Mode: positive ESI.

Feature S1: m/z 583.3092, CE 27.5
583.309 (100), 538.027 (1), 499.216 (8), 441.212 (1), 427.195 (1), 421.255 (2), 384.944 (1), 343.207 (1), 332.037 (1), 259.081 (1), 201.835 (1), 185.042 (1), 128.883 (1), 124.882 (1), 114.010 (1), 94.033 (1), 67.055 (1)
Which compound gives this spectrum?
Unassigned.

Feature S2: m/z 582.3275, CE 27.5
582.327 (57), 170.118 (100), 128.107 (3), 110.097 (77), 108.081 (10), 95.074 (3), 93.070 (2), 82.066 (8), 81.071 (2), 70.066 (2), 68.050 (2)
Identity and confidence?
Low-mass fragments fit 170.118 C9H16NO2+, 110.097 C7H12N+, 108.081 C7H10N+, 82.066 C5H8N+. Tentative formulas, best first: C30H48NO10+ (score 0.87, explains 90%).

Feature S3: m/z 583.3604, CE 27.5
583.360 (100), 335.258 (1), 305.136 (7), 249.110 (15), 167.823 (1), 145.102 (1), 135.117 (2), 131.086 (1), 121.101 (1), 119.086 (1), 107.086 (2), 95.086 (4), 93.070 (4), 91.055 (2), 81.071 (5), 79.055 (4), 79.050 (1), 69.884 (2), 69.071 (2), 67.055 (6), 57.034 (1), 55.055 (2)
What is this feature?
C33H52NaO7+; most likely C33H52O7 as [M+Na]+. No structure assigned.
Assigned peaks: 583.360: C33H52NaO7+ (precursor); 335.258: C21H35O3+; 305.136: C15H22NaO5+; 249.110: C12H18NaO4+; 145.102: C11H13+; 135.117: C10H15+; 131.086: C10H11+; 121.101: C9H13+; 119.086: C9H11+; 107.086: C8H11+; 95.086: C7H11+; 93.070: C7H9+; 91.055: C7H7+; 81.071: C6H9+; 79.055: C6H7+; 69.071: C5H9+; 67.055: C5H7+; 57.034: C3H5O+; 55.055: C4H7+

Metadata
Organism listed for the study: Pinellia ternata
Mass spectrometer: Q Exactive
Data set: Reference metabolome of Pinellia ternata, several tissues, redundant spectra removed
